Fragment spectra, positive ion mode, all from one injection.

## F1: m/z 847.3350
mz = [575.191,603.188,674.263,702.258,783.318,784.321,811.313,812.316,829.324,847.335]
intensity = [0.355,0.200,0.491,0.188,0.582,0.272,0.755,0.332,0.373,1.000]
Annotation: Losses from the precursor: H2O to 829.324, 2 H2O to 811.313, CH2O2 + H2O to 783.318. Retention time: 3.0 min.

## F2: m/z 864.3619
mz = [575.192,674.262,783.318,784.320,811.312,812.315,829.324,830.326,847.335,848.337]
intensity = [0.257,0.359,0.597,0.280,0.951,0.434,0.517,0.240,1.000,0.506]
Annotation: Losses from the precursor: NH3 to 847.335, H2O + NH3 to 829.324. Retention time: 3.1 min.

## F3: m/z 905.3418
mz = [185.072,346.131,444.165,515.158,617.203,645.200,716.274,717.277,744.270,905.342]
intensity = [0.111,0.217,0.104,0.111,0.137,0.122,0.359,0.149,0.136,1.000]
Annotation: Unknown. Retention time: 3.1 min.

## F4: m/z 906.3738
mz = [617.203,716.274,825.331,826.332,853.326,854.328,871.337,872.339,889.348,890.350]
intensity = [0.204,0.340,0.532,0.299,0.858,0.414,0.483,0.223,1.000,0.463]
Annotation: Losses from the precursor: NH3 to 889.348, H2O + NH3 to 871.337. Retention time: 3.2 min.

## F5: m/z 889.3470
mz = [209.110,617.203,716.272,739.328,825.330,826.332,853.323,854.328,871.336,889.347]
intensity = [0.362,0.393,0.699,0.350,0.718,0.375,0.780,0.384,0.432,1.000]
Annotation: Losses from the precursor: H2O to 871.336, 2 H2O to 853.323, CH2O2 + H2O to 825.330. Retention time: 3.2 min.

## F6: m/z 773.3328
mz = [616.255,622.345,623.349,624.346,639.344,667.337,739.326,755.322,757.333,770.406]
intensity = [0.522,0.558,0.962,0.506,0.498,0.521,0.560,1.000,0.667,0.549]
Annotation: Losses from the precursor: H2O to 755.322. Retention time: 3.2 min.

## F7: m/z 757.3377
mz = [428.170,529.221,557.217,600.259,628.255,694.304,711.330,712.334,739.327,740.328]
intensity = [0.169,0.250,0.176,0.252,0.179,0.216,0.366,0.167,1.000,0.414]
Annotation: Losses from the precursor: H2O to 739.327, CH2O2 to 711.330. Ion formula probably C35H49N8O9S+. Retention time: 3.3 min.
Chance of each structure for C35H48N8O9S [M+H]+: 0.20 CC1NC(=O)C(CC(C)(C)O)NC(=O)C2Cc3c([nH]c4ccccc34)SCC(NC(=O)C(C(C)O)NC1=O)C(=O)N1CCCC1C(=O)NC(C)C(=O)N2; 0.80 not listed

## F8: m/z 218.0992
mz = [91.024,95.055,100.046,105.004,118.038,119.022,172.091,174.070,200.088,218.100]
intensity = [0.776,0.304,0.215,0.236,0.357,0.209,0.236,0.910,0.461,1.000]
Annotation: Losses from the precursor: H2O to 200.088. Retention time: 3.3 min.

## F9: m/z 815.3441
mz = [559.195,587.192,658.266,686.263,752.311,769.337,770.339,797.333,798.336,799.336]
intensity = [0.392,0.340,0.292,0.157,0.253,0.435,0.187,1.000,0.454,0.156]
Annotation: Losses from the precursor: H2O to 797.333, CH2O2 to 769.337. Retention time: 3.3 min.

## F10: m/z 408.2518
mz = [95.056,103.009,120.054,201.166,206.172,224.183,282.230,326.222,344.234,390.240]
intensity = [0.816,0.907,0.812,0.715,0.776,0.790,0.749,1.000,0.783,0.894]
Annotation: Losses from the precursor: H2O to 390.240, CH2O2 + H2O to 344.234. Retention time: 3.3 min.

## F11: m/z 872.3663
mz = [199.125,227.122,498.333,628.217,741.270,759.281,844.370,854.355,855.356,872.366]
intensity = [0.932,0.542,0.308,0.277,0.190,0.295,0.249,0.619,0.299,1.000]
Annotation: Losses from the precursor: H2O to 854.355, CO to 844.370. Retention time: 3.4 min.

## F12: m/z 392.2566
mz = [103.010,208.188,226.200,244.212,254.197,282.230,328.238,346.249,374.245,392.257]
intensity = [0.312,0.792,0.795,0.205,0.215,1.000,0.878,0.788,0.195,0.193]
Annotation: Losses from the precursor: H2O to 374.245, CH2O2 to 346.249. Retention time: 3.4 min.

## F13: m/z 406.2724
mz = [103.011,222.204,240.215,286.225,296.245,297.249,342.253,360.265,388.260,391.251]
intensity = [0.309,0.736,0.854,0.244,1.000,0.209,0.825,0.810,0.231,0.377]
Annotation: Losses from the precursor: H2O to 388.260, CH2O2 to 360.265. Retention time: 3.6 min.

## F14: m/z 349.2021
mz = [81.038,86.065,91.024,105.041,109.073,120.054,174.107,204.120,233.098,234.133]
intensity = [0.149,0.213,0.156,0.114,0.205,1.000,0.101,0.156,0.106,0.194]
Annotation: Unknown. Retention time: 3.9 min.

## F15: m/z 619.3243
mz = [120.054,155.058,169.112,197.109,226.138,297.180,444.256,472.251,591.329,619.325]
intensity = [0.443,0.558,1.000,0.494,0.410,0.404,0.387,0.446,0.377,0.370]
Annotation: Losses from the precursor: CO to 591.329. Retention time: 4.0 min.

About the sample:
Organism: Amanita phalloides
Mass spectrometer: impact HD
Study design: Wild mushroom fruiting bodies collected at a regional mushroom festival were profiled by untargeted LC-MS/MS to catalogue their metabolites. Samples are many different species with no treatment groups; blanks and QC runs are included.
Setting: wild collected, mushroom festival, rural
Extract: methanol
Material: mushroom fruiting body tissue
Data set: Mount Pisgah Mushrooms 2019 Samples
MassIVE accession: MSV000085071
